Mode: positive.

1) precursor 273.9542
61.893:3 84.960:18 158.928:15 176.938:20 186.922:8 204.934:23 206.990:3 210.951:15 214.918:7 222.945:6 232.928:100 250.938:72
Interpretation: Likely inorganic or metal-containing ion. Estimated probability 0.80. tR 2.5 min.

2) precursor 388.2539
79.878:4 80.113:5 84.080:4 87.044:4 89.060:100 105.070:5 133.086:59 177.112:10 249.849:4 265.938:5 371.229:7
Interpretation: Likely Octaethylene glycol, OCCOCCOCCOCCOCCOCCOCCOCCO (C16H34O9, [M+NH4]+). Class: Organooxygen compounds. Estimated probability 0.79. tR 2.5 min.
Possible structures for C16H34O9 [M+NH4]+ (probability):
79% Octaethylene glycol, OCCOCCOCCOCCOCCOCCOCCOCCO
21% none of these
Annotated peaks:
m/z 87.044 C4H7O2+
m/z 89.060 C4H9O2+ (*CCOCCO)
m/z 105.070 C8H9+
m/z 133.086 C6H13O3+ (*CCOCCOCCO)
m/z 177.112 C8H17O4+ (*CCOCCOCCOCCO)

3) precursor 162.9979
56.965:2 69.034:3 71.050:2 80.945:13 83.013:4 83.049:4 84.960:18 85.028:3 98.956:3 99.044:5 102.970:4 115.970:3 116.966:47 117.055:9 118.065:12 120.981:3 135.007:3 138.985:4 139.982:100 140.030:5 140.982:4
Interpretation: Likely inorganic or metal-containing ion. This scan alone may not settle the call. Estimated probability 0.78. tR 2.5 min.

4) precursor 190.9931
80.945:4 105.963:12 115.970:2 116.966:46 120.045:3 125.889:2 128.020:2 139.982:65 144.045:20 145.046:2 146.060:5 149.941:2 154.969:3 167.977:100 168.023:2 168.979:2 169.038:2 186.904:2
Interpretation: Likely inorganic or metal-containing ion. Estimated probability 0.80. tR 2.5 min.

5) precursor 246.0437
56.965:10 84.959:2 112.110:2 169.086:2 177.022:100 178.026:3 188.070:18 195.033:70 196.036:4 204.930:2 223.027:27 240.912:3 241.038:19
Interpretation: Likely calcium adduct ion: CaC11H12NO3+. Estimated probability 0.63. tR 2.5 min.

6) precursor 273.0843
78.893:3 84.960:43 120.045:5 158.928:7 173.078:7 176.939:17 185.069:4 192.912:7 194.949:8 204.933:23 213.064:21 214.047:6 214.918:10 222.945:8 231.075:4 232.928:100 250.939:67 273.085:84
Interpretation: Composition C12H14N2NaO4+; not identified further. This ion alone may not settle the call. Much of the strong signal is not assigned to this ion. tR 2.5 min.

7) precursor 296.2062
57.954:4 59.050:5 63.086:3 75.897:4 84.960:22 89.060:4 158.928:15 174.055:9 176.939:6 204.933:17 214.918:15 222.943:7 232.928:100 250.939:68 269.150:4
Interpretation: Likely inorganic or metal-containing ion. Estimated probability 0.80. tR 2.5 min.

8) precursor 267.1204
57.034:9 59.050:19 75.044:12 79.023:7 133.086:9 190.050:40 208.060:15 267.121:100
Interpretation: Low-mass fragments fit 133.086 C6H13O3+, 75.044 C3H7O2+, 59.050 C3H7O+, 57.034 C3H5O+. Often a marker: 133.086 (polyethylene glycol unit); isomers are possible. No formula scored well. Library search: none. tR 2.5 min.

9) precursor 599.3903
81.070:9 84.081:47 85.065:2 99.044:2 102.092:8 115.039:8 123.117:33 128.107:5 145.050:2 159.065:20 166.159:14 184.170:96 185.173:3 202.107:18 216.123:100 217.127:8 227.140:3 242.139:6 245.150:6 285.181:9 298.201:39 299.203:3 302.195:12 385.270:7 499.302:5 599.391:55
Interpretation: Best ion formula, uncertain: C31H55N2O9+. Estimated probability 0.67. tR 2.5 min.
Annotated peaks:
m/z 81.070 C6H9+
m/z 84.081 C5H10N+
m/z 102.092 C5H12NO+
m/z 115.039 C5H7O3+
m/z 123.117 C9H15+
m/z 128.107 C7H14NO+
m/z 159.065 C7H11O4+
m/z 166.159 C11H20N+
m/z 184.170 C11H22NO+
m/z 202.107 C9H16NO4+
m/z 216.123 C10H18NO4+
m/z 242.139 C12H20NO4+
m/z 245.150 C11H21N2O4+
m/z 285.181 C14H25N2O4+
m/z 298.201 C16H28NO4+
m/z 302.195 C15H28NO5+
m/z 385.270 C20H37N2O5+
m/z 499.302 C25H43N2O8+
m/z 599.391 C31H55N2O9+ (precursor)

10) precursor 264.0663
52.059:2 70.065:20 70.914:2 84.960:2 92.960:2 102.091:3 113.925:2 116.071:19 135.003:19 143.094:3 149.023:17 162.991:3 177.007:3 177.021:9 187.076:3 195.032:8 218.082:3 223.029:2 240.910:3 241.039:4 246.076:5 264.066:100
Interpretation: Low-mass fragments fit 116.071 C5H10NO2+, 102.091 C5H12NO+, 70.065 C4H8N+. Often a marker: 70.065 (proline immonium); isomers are possible. No formula scored well. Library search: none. tR 2.5 min.

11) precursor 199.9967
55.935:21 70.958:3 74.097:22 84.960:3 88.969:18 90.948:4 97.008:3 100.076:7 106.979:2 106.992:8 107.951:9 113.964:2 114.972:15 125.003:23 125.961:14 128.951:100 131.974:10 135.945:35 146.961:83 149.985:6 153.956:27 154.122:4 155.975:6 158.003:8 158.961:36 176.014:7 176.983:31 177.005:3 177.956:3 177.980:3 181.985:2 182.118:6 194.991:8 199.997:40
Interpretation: Likely inorganic or metal-containing ion. Estimated probability 0.80. tR 2.5 min.

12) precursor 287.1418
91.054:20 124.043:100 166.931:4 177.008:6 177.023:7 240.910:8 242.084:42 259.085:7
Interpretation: Precursor loses C2H7N to 242.084. Low-mass fragments fit 91.054 C7H7+. Often a marker: 91.054 (benzyl or tropylium); isomers are possible. Formula candidates: C13H23N2O3S+ (score 0.42, explains 63%). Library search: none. tR 2.6 min.

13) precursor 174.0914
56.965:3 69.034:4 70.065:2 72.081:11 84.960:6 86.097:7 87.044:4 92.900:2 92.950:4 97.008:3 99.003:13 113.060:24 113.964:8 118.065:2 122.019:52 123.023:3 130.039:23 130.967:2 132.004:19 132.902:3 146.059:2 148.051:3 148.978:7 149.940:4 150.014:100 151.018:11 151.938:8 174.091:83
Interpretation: No formula scored well. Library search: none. tR 2.6 min.

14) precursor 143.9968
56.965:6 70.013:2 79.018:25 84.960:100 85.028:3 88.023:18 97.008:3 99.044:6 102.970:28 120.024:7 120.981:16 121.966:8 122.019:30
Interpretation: Likely inorganic or metal-containing ion. This scan alone may not settle the call. Estimated probability 0.78. tR 2.6 min.

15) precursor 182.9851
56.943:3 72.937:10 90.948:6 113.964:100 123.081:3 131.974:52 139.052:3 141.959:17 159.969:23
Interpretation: Likely inorganic or metal-containing ion. Estimated probability 0.80. tR 2.6 min.

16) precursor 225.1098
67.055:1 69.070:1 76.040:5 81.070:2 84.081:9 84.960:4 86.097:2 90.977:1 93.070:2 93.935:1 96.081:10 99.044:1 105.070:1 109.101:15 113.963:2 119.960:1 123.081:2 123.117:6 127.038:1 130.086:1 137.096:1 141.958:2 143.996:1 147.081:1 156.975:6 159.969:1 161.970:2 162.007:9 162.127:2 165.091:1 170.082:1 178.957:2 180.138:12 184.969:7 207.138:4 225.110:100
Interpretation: Low-mass fragments fit 130.086 C6H12NO2+, 123.117 C9H15+, 109.101 C8H13+, 99.044 C5H7O2+, 96.081 C6H10N+, 86.097 C5H12N+, 84.081 C5H10N+, 81.070 C6H9+, 76.040 C2H6NO2+, 69.070 C5H9+, 67.055 C5H7+. Often a marker: 86.097 (leucine or isoleucine immonium), 84.081 (lysine or pipecolate immonium); isomers are possible. No formula scored well. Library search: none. tR 2.6 min.
